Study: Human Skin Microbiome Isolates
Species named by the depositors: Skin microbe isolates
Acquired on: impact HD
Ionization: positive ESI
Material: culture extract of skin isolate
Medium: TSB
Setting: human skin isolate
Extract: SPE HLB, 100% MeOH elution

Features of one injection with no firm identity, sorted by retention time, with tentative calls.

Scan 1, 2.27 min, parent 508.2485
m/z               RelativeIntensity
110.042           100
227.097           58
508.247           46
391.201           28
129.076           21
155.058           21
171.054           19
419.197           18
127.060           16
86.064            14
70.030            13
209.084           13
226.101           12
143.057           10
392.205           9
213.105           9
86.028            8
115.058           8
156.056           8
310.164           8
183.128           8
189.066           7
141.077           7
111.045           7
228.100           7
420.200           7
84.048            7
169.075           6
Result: Small ions: 156.056 C9H6N3+, 141.077 C5H9N4O+.

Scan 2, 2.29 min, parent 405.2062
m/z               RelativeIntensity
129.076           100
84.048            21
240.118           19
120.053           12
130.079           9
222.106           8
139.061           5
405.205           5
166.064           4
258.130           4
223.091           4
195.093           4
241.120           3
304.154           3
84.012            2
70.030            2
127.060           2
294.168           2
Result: Likely magnesium adduct ion: MgC14H34N2O8Na+.

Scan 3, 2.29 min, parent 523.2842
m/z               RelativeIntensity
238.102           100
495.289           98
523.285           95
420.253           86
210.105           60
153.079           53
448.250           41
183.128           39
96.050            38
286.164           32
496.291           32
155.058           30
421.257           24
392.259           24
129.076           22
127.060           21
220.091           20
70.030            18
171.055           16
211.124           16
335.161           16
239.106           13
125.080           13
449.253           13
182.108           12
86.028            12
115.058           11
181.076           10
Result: Losses from the precursor: CO to 495.289, C2H5NO2 to 448.250.

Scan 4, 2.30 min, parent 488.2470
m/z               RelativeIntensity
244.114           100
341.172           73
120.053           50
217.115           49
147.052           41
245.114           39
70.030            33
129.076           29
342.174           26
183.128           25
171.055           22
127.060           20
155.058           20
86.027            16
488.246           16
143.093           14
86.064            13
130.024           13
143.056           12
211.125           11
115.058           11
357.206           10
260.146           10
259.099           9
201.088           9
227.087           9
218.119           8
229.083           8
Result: Small ions: 143.093 C5H11N4O+.

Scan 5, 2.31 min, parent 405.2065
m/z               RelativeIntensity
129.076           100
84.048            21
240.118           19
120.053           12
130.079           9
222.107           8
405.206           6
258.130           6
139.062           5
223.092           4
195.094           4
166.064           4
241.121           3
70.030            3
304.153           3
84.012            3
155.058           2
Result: Likely magnesium adduct ion: MgC14H34N2O8Na+.

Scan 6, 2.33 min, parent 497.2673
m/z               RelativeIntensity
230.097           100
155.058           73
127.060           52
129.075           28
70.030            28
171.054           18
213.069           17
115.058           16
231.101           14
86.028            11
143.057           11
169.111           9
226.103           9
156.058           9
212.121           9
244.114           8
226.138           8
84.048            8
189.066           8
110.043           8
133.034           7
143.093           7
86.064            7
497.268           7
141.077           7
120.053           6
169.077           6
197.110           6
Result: Small ions: 143.093 C5H11N4O+, 141.077 C5H9N4O+.

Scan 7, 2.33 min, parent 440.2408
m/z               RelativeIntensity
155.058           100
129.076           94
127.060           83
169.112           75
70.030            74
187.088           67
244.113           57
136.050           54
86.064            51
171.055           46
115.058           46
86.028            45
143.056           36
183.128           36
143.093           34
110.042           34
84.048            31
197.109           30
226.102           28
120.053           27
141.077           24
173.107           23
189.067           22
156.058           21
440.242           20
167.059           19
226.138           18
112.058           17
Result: Small ions: 173.107 C11H13N2+, 143.093 C5H11N4O+, 141.077 C5H9N4O+.

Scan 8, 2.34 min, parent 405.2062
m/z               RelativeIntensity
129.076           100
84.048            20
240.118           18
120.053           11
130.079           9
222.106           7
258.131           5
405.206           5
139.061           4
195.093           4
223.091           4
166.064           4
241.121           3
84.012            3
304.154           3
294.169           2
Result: Likely magnesium adduct ion: MgC14H34N2O8Na+.

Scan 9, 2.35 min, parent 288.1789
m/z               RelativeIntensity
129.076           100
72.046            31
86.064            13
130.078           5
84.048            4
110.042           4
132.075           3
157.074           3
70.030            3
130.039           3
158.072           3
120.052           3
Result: Likely magnesium adduct ion: MgC13H28O5+.

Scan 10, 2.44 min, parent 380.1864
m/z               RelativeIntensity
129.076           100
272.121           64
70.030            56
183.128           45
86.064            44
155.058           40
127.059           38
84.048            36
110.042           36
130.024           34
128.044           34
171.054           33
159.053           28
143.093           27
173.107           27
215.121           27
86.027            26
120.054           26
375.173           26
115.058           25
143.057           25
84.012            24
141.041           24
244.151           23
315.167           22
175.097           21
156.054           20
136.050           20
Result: Small ions: 173.107 C11H13N2+, 143.093 C5H11N4O+.

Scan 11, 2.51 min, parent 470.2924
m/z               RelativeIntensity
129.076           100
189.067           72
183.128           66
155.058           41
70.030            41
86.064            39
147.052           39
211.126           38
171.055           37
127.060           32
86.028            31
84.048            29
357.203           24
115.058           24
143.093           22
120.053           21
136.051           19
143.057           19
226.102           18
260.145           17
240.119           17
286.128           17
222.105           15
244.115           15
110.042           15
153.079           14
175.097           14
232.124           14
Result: Small ions: 143.093 C5H11N4O+.

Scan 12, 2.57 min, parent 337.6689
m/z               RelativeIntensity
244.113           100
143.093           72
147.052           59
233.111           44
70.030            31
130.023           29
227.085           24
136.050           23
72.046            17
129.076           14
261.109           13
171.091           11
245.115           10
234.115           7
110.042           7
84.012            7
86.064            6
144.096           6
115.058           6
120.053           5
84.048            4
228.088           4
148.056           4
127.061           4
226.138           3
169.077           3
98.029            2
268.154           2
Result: Unknown.

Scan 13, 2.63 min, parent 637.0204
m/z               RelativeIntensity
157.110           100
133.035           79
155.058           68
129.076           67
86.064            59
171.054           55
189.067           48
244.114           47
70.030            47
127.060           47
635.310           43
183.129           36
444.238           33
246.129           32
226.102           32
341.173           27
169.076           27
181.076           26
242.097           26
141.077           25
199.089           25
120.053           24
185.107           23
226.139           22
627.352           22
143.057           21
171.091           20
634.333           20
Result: Small ions: 171.091 C11H11N2+, 141.077 C5H9N4O+.

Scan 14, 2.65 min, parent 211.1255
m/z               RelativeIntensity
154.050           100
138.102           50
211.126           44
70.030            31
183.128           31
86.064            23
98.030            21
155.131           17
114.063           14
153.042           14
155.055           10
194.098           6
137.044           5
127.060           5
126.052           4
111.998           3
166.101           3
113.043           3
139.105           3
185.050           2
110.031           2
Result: Unknown.

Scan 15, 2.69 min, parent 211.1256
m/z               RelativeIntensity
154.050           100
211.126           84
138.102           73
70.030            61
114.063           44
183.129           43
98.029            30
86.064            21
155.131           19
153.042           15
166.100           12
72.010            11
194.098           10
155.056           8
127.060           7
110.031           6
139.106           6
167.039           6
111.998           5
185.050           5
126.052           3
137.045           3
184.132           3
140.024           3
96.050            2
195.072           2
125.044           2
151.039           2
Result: Unknown.

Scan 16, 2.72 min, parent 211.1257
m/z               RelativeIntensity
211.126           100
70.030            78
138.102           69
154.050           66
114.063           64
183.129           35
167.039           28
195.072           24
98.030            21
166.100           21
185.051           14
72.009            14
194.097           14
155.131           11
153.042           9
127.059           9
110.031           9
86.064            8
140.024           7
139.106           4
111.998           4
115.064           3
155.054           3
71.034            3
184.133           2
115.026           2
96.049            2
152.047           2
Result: Not annotated.

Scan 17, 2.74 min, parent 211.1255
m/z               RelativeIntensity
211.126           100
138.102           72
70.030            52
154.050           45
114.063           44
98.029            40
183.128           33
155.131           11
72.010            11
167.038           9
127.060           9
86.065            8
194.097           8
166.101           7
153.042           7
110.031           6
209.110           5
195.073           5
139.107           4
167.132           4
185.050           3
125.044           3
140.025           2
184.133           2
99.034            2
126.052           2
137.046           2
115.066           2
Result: No annotation.

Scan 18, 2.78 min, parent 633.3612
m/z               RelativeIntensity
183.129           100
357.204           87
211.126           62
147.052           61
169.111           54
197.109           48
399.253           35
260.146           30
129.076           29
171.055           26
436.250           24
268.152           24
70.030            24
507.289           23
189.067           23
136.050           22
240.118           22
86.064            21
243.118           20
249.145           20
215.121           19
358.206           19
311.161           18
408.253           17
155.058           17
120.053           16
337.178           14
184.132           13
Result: Unknown.

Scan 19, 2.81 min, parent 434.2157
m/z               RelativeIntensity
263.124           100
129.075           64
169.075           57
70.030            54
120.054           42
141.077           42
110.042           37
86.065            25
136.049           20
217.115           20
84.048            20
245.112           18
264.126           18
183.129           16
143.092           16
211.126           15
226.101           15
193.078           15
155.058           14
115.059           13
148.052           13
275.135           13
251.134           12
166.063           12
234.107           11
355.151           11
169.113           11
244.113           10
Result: Small ions: 143.092 C5H11N4O+, 141.077 C5H9N4O+.
